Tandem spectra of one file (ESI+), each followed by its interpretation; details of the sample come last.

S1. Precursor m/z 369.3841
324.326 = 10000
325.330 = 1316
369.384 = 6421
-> Neutral losses: C2H7N to 324.326. Formula candidates: C23H49N2O+ 0.47. Eluted at 443 s.

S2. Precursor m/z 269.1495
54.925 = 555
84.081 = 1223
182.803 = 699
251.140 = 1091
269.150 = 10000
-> Neutral losses: H2O to 251.140. Main product ions: 251.140 C13H19N2O3+, 84.081 C5H10N+. Likely formula C13H20N2O4 ([M+H]+, ion C13H21N2O4+). Likely class: Carboxylic acids and derivatives. Eluted at 61 s.

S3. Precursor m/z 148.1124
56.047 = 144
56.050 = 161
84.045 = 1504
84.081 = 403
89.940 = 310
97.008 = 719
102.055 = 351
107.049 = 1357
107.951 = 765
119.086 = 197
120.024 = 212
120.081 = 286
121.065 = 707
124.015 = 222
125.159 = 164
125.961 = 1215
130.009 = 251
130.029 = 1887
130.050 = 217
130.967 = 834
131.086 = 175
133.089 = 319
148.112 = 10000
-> Neutral losses: C2H4 to 120.081. Best ion formula, uncertain: C10H14N+. This spectrum alone may not be enough to confirm it. Eluted at 141 s.

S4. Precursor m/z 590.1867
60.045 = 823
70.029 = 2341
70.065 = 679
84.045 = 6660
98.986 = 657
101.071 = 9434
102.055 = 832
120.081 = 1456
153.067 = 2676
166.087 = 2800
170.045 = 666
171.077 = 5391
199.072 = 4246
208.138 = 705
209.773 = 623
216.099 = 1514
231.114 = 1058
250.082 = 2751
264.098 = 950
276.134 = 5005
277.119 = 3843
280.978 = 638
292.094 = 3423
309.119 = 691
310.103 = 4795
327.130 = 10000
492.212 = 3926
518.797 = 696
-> Small ions: 171.077 C7H11N2O3+, 166.087 C9H12NO2+, 153.067 C7H9N2O2+, 101.071 C4H9N2O+, 84.045 C4H6NO+. Often a marker: 84.045 (glutamate or glutamine fragment); isomers are possible. Eluted at 103 s.

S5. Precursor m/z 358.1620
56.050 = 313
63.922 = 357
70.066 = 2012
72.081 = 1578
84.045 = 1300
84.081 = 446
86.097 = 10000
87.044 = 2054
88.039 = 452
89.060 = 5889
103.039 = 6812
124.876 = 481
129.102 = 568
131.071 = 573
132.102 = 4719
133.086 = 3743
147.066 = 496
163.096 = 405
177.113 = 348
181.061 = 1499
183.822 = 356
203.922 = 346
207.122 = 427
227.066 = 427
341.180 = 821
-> Best ion formula, uncertain: C15H24N3O7+. Eluted at 137 s.
Possible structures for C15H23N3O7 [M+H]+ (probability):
- CCC(C)C(NC(=O)C(CC(=O)O)NC(=O)C1CCC(=O)N1)C(=O)O (in silico), p=0.05
- CC(C)CC(NC(=O)C(CC(=O)O)NC(=O)C1CCC(=O)N1)C(=O)O (in silico), p=0.05
- something else, p=0.90

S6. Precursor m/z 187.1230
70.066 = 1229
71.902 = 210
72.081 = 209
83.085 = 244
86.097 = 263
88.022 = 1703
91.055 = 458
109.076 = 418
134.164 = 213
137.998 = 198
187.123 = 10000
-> Neutral losses: C6H6 to 109.076. Best ion formula, uncertain: C12H15N2+. This ion alone may not settle the call. Eluted at 149 s.

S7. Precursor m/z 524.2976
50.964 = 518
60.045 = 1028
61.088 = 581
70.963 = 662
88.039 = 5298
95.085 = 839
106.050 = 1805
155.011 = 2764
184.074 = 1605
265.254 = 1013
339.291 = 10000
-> Tentatively the lipid LPS 18:1 (C24H46NO9P, [M+H]+). Eluted at 379 s.

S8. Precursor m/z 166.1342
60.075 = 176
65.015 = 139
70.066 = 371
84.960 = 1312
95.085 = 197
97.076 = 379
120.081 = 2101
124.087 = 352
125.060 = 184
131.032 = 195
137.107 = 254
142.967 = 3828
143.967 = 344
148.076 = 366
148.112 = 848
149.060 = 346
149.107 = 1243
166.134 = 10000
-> Neutral losses: NH3 to 149.107. Small ions: 149.107 C9H13N2+, 124.087 C6H10N3+, 120.081 C8H10N+, 97.076 C5H9N2+, 70.066 C4H8N+. Often a marker: 120.081 (phenylalanine immonium); isomers are possible. Eluted at 64 s.

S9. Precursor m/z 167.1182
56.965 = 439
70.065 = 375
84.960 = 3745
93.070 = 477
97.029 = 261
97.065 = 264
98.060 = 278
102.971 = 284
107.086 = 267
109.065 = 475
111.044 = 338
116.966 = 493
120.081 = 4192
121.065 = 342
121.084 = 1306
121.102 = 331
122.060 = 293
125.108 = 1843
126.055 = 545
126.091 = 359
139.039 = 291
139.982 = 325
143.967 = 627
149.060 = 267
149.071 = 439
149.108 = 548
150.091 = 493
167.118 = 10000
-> Neutral losses: NH3 to 150.091, H2O to 149.108, C2H2O to 125.108. Likely formula C9H14N2O ([M+H]+, ion C9H15N2O+). Eluted at 43 s.

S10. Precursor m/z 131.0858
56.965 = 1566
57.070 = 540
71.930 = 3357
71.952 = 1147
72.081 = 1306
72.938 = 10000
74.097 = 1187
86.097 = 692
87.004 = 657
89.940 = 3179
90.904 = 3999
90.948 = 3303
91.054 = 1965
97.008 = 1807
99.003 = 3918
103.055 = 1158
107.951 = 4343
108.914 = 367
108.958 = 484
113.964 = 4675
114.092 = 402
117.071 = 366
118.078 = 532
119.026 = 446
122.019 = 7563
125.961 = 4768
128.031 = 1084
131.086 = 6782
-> Neutral losses: C2H4 to 103.055. Fragment formulas: 103.055 C8H7+, 91.054 C7H7+. Best ion formula, uncertain: C10H11+. Some main peaks are unassigned, so the spectrum may be mixed. Eluted at 222 s.

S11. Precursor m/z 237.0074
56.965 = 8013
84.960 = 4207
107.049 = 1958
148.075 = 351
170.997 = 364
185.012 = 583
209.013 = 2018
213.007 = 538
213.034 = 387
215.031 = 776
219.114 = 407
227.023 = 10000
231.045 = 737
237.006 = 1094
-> Reads as calcium adduct ion (CaC9H9O5+). Eluted at 90 s.

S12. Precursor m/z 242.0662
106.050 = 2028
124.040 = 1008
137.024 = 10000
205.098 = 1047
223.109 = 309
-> [M+H]+ of C10H11NO6; best candidate, uncertain: N-(2,3-Dihydroxybenzoyl)-serine, O=C(NC(CO)C(=O)O)c1cccc(O)c1O. Likely class: Carboxylic acids and derivatives. Eluted at 51 s.
Possible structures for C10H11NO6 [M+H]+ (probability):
- N-(2,3-Dihydroxybenzoyl)-serine, O=C(NC(CO)C(=O)O)c1cccc(O)c1O, p=0.51
- 2-[(2,4-dihydroxybenzoyl)amino]-3-hydroxypropanoic acid, O=C(NC(CO)C(=O)O)c1ccc(O)cc1O, p=0.14
- 2-[(2,6-dihydroxybenzoyl)amino]-3-hydroxypropanoic acid, O=C(NC(CO)C(=O)O)c1c(O)cccc1O, p=0.07
- something else, p=0.28

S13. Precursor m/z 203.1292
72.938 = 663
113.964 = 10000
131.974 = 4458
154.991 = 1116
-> Best ion formula, uncertain: C11H15N4+. This ion alone may not settle the call. Some main peaks are unassigned, so the spectrum may be mixed. Eluted at 538 s.

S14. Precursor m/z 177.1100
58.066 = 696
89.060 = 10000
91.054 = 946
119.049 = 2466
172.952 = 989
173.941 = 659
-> The ion at 89.060 would be the monomer if this is a proton-bound dimer. Eluted at 114 s.

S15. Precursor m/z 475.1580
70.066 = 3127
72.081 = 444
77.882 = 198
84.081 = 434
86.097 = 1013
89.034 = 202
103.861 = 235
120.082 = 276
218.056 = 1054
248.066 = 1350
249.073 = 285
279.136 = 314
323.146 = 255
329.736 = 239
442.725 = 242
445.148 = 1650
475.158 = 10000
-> Neutral losses: CH2O to 445.148. Small ions: 86.097 C5H12N+, 84.081 C5H10N+, 72.081 C4H10N+, 70.066 C4H8N+. Often a marker: 86.097 (leucine or isoleucine immonium), 70.066 (proline immonium); isomers are possible. Eluted at 174 s.

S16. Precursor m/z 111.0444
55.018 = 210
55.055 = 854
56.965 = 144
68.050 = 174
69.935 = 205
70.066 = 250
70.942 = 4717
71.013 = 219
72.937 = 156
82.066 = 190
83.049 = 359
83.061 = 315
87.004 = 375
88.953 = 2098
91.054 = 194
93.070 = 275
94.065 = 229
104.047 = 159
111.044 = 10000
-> Main product ions: 83.049 C5H7O+, 71.013 C3H3O2+, 55.055 C4H7+, 55.018 C3H3O+. Likely formula C6H6O2 ([M+H]+, ion C6H7O2+). Eluted at 139 s.

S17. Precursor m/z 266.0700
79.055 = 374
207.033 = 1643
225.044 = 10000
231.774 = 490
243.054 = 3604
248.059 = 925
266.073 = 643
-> Likely siloxane background ion. Eluted at 251 s.

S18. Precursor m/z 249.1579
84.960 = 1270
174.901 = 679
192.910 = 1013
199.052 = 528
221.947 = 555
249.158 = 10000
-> Ion formula C12H22N2NaO2+; adduct and structure open. This ion alone may not settle the call. Eluted at 212 s.

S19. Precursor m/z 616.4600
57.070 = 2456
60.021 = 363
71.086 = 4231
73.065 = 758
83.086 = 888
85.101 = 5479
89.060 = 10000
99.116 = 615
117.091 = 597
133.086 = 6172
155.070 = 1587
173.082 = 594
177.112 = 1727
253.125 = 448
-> Small ions: 133.086 C6H13O3+, 89.060 C4H9O2+, 85.101 C6H13+, 71.086 C5H11+, 57.070 C4H9+. Often a marker: 133.086 (polyethylene glycol unit), 89.060 (polyethylene glycol unit); isomers are possible. Eluted at 363 s.

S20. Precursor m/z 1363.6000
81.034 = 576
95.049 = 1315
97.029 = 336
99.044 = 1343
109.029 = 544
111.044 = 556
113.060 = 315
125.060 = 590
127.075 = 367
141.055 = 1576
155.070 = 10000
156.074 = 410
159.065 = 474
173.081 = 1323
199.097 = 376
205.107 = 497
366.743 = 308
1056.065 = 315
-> Small ions: 173.081 C8H13O4+, 155.070 C8H11O3+, 141.055 C7H9O3+, 99.044 C5H7O2+, 95.049 C6H7O+. Eluted at 329 s.

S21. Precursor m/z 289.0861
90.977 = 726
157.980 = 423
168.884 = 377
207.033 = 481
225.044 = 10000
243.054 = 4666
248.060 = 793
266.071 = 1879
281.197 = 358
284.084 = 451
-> Likely siloxane background ion. Eluted at 252 s.

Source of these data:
Species: Homo sapiens
Instrument: Q Exactive
Study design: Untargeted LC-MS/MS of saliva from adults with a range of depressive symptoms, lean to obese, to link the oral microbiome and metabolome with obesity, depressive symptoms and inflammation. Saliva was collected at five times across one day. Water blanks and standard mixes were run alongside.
Extract: 80% methanol
Material: saliva
Time: 16:00 h
Title: SEED - Saliva Dataset
Accession: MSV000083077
